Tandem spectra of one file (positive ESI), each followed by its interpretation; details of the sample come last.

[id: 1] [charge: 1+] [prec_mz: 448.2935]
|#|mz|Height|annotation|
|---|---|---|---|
|1|136.0624|1.00|C5H6N5+|
|2|231.2114|0.02||
|3|241.1959|0.03||
|4|249.2224|0.03||
|5|259.2065|0.04||
|6|277.2171|0.29|C18H29O2+ (loss of C5H9N5O2)|
|7|284.0673|0.03||
|8|295.2277|0.28|C18H31O3+ (loss of C5H7N5O)|
|9|412.2699|0.02||
|10|418.6773|0.01||
END
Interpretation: Likely formula C23H37N5O4 ([M+H]+, ion C23H38N5O4+). (p = 0.76). Retention 14.1 min.

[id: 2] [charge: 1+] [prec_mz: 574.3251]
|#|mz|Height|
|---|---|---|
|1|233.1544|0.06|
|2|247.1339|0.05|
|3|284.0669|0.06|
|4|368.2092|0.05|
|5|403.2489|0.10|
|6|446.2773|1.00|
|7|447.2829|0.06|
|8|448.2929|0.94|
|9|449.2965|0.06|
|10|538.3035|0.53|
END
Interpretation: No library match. No confident formula. Mass differences fit 2 H2O to 538.3035. Retention 13.0 min.

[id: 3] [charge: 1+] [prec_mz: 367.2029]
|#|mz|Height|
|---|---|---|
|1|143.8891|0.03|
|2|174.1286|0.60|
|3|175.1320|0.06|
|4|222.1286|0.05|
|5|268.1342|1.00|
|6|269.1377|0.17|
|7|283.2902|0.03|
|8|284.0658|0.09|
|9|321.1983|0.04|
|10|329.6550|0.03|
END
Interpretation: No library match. Tentative formulas, best first: C22H27N2O3+, score 0.85. If right, neutral C22H26N2O3, [M+H]+. Assuming C22H27N2O3+: main product ions: 268.1342 C17H18NO2+, 222.1286 C16H16N+, 174.1286 C12H16N+. Retention 16.2 min.

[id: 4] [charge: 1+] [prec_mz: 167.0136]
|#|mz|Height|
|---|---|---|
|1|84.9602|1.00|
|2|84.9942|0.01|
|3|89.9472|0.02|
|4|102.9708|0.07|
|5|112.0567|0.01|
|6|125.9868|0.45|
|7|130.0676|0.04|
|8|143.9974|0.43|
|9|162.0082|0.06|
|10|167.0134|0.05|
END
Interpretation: Likely inorganic or metal-containing ion. (p = 0.80). Retention 13.4 min.

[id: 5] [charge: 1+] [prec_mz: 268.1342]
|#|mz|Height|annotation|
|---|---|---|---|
|1|89.9463|0.05||
|2|120.0813|0.28|C8H10N+ (loss of C9H8O2)|
|3|130.0658|0.40|C9H8N+ (loss of C8H10O2)|
|4|176.0716|0.06|C10H10NO2+ (loss of C7H8)|
|5|202.9308|0.04||
|6|205.1016|0.07|C16H13+ (loss of CH5NO2)|
|7|222.1286|1.00|C16H16N+ (loss of CH2O2)|
|8|223.1316|0.06||
|9|240.1393|0.05|C16H18NO+ (loss of CO)|
|10|256.1281|0.03||
END
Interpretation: Likely formula C17H17NO2 ([M+H]+, ion C17H18NO2+). (p = 0.74). Retention 16.2 min.
Structure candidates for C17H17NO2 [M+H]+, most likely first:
  2-(1,3-dihydroisoindol-2-yl)-3-phenylpropanoic acid, O=C(O)C(Cc1ccccc1)N1Cc2ccccc2C1: 0.17
  1-benzyl-1,2,3,4-tetrahydroisoquinoline-3-carboxylic acid, O=C(O)C1Cc2ccccc2C(Cc2ccccc2)N1: 0.06
  O=C(O)C(Cc1ccccc1)NC=Cc1ccccc1 (in silico): 0.03
  something else: 0.74

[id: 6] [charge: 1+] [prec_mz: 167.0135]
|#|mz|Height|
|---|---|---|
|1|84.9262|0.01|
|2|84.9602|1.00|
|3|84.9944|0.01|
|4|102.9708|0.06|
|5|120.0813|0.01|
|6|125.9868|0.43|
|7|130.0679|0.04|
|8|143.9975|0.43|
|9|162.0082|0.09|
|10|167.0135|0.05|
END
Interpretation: Likely inorganic or metal-containing ion. (p = 0.80). Retention 15.2 min.

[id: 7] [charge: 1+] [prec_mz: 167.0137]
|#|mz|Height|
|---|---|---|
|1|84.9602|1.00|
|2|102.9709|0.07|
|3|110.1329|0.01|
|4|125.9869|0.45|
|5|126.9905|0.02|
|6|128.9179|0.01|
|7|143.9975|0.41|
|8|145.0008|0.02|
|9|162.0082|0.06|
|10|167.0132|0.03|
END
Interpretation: Likely inorganic or metal-containing ion. (p = 0.80). Retention 14.5 min.

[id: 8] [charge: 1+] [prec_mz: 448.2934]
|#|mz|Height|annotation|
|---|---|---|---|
|1|136.0624|1.00|C5H6N5+|
|2|137.0658|0.04||
|3|241.1963|0.03||
|4|249.2224|0.03||
|5|259.2065|0.02||
|6|277.2171|0.27|C18H29O2+ (loss of C5H9N5O2)|
|7|278.2207|0.05||
|8|284.0676|0.02||
|9|295.2278|0.28|C18H31O3+ (loss of C5H7N5O)|
|10|296.2312|0.05||
END
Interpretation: Likely formula C23H37N5O4 ([M+H]+, ion C23H38N5O4+). (p = 0.76). Retention 14.1 min.

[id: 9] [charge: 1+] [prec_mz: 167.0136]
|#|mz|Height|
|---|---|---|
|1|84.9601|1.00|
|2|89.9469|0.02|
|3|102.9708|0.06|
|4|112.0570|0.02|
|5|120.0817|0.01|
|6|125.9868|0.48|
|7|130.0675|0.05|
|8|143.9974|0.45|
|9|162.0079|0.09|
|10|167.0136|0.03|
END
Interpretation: Likely inorganic or metal-containing ion. (p = 0.80). Retention 12.8 min.

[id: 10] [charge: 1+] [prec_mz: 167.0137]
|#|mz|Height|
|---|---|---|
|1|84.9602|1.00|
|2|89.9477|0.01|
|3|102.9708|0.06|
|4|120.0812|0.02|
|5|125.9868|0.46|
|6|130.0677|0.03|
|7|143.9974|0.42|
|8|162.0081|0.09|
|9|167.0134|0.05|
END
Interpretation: Likely inorganic or metal-containing ion. (p = 0.80). Retention 13.0 min.

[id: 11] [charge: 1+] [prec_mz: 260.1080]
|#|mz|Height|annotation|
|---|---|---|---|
|1|74.9576|0.08||
|2|89.9458|0.12||
|3|136.0772|0.13||
|4|153.8505|0.08||
|5|171.0732|0.07||
|6|182.0608|0.10|C12H8NO+ (loss of C6H6)|
|7|228.7450|0.11||
|8|229.1196|0.09||
|9|232.1130|1.00|C17H14N+ (loss of CO)|
|10|233.1154|0.24||
END
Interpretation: Best ion formula, uncertain: C18H14NO+. (p = 0.64). Retention 15.0 min.

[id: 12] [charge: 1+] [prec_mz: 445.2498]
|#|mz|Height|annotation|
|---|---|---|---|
|1|217.8941|0.02||
|2|219.1198|0.01||
|3|232.1129|1.00|C17H14N+|
|4|233.1163|0.17||
|5|265.3296|0.02||
|6|284.0665|0.06||
|7|331.1663|0.03||
|8|389.7742|0.04||
|9|399.2444|0.21|C27H31N2O+ (loss of CH2O2)|
|10|400.2478|0.05||
END
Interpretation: Best ion formula, uncertain: C28H33N2O3+. (p = 0.58). Retention 15.6 min.

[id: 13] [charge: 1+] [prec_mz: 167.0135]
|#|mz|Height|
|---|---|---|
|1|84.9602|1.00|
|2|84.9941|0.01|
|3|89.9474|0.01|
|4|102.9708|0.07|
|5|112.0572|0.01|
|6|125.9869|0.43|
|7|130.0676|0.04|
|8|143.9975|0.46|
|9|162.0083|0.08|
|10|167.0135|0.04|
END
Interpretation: Likely inorganic or metal-containing ion. (p = 0.80). Retention 14.4 min.

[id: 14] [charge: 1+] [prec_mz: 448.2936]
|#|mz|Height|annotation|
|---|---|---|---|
|1|136.0625|1.00|C5H6N5+|
|2|277.2170|0.27|C18H29O2+ (loss of C5H9N5O2)|
|3|278.2191|0.04||
|4|284.0676|0.10||
|5|295.2278|0.34|C18H31O3+ (loss of C5H7N5O)|
|6|331.1644|0.04||
|7|335.1616|0.04||
|8|389.7579|0.04||
|9|389.7903|0.06||
|10|418.6594|0.05||
END
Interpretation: Likely formula C23H37N5O4 ([M+H]+, ion C23H38N5O4+). (p = 0.74). Retention 14.2 min.

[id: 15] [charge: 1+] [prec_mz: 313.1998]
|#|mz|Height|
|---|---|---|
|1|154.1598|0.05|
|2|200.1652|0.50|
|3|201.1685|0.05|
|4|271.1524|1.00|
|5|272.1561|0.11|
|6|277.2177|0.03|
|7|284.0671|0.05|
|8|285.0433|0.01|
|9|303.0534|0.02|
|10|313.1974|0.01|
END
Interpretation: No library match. No confident formula. Mass differences fit C3H6 to 271.1524. Fragments with one fitting formula: 154.1598 C10H20N+. Retention 13.9 min.

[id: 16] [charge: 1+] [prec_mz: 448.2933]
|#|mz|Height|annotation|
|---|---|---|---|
|1|136.0624|1.00|C5H6N5+|
|2|231.2120|0.01||
|3|241.1959|0.02||
|4|249.2221|0.04||
|5|259.2067|0.03||
|6|277.2173|0.30|C18H29O2+ (loss of C5H9N5O2)|
|7|284.0671|0.02||
|8|295.2278|0.26|C18H31O3+ (loss of C5H7N5O)|
|9|389.7632|0.02||
|10|412.2729|0.02||
END
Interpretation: Likely formula C23H37N5O4 ([M+H]+, ion C23H38N5O4+). (p = 0.76). Retention 14.0 min.

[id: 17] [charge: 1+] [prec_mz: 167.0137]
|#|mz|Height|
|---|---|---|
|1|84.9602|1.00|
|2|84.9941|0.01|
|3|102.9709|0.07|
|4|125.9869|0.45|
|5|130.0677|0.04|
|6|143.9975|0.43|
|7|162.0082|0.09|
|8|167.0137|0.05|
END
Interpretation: Likely inorganic or metal-containing ion. (p = 0.80). Retention 15.0 min.

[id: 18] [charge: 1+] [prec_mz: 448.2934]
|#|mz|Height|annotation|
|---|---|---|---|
|1|136.0625|1.00|C5H6N5+|
|2|231.2115|0.03||
|3|241.1959|0.03||
|4|249.2222|0.03||
|5|259.2068|0.04|C18H27O+ (loss of C5H11N5O3)|
|6|277.2172|0.33|C18H29O2+ (loss of C5H9N5O2)|
|7|284.0662|0.03||
|8|295.2278|0.30|C18H31O3+ (loss of C5H7N5O)|
|9|389.7981|0.02||
|10|412.2705|0.03||
END
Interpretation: Likely formula C23H37N5O4 ([M+H]+, ion C23H38N5O4+). (p = 0.76). Retention 14.1 min.

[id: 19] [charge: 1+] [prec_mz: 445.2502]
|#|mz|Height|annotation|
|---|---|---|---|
|1|228.7479|0.02||
|2|232.1129|1.00|C17H14N+|
|3|233.1163|0.14||
|4|257.3010|0.02||
|5|284.0669|0.06||
|6|331.1672|0.04||
|7|389.7445|0.03||
|8|398.2486|0.02||
|9|399.2446|0.12|C27H31N2O+ (loss of CH2O2)|
|10|400.2478|0.04||
END
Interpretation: Best ion formula, uncertain: C28H33N2O3+. (p = 0.58). Retention 15.5 min.

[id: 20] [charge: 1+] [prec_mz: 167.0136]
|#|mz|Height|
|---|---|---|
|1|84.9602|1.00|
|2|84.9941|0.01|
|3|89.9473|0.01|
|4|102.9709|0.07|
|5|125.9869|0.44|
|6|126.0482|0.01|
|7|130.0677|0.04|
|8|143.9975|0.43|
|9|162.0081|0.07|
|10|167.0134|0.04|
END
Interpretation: Likely inorganic or metal-containing ion. (p = 0.80). Retention 16.3 min.

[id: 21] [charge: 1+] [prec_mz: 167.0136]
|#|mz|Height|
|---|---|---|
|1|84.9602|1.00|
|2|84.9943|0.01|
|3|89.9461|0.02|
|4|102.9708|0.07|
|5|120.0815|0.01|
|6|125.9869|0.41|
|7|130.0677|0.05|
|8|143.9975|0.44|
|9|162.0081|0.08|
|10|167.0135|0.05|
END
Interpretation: Likely inorganic or metal-containing ion. (p = 0.80). Retention 15.0 min.

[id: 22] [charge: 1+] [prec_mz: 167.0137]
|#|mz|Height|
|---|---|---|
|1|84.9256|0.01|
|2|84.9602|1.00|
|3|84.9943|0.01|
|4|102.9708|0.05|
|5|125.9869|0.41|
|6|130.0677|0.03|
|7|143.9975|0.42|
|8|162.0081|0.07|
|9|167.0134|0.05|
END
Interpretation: Likely inorganic or metal-containing ion. (p = 0.80). Retention 13.2 min.

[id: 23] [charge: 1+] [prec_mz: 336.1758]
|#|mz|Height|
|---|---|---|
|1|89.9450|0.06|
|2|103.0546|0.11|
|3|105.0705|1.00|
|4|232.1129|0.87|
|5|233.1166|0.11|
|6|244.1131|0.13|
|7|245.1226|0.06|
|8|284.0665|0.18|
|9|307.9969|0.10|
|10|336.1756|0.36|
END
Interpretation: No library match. Tentative formulas, best first: C25H22N+, score 0.57. Assuming C25H22N+: fragment formulas: 244.1131 C18H14N+, 232.1129 C17H14N+, 105.0705 C8H9+, 103.0546 C8H7+. Retention 15.8 min.

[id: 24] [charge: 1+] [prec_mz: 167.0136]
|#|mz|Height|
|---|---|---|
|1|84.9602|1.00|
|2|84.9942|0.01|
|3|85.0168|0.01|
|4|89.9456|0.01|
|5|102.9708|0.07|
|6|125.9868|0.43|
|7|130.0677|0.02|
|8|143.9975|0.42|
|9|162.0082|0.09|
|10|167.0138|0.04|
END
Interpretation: Likely inorganic or metal-containing ion. (p = 0.80). Retention 16.2 min.

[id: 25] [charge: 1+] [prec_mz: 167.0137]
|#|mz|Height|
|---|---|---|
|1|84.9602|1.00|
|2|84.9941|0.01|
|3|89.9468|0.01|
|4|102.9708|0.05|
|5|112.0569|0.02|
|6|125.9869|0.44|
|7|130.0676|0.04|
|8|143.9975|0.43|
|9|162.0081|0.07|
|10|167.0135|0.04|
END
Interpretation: Likely inorganic or metal-containing ion. (p = 0.80). Retention 14.6 min.

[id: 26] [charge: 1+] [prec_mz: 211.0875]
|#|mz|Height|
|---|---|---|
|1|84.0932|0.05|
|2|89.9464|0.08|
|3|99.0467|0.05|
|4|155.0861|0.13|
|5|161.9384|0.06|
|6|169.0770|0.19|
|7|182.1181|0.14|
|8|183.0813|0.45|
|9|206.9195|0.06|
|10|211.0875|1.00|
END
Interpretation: Likely formula C13H10N2O ([M+H]+, ion C13H11N2O+). Retention 14.8 min.

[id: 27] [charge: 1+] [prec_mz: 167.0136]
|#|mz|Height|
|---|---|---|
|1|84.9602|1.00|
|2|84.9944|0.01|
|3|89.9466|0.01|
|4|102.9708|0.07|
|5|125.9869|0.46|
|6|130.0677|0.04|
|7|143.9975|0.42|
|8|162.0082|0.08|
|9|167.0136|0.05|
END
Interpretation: Likely inorganic or metal-containing ion. (p = 0.80). Retention 16.0 min.

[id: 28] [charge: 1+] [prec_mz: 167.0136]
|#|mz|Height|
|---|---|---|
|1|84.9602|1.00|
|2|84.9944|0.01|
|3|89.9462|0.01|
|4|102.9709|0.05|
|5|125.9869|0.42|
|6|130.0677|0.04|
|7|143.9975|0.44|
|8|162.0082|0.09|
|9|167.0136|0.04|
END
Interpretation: Likely inorganic or metal-containing ion. (p = 0.80). Retention 15.3 min.

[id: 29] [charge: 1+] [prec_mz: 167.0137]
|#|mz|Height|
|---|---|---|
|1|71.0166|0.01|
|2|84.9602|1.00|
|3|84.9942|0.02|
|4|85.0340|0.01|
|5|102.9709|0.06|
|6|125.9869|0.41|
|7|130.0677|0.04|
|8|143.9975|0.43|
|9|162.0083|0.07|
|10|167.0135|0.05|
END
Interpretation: Likely inorganic or metal-containing ion. (p = 0.80). Retention 14.5 min.

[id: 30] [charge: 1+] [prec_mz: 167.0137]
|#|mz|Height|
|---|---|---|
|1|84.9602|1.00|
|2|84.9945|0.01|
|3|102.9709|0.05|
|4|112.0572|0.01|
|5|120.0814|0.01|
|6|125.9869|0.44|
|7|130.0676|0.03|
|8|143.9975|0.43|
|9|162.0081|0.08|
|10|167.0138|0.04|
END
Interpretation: Likely inorganic or metal-containing ion. (p = 0.80). Retention 15.5 min.

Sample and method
Organism or sample type: Pseudomonas
Strain: KRD198
Project: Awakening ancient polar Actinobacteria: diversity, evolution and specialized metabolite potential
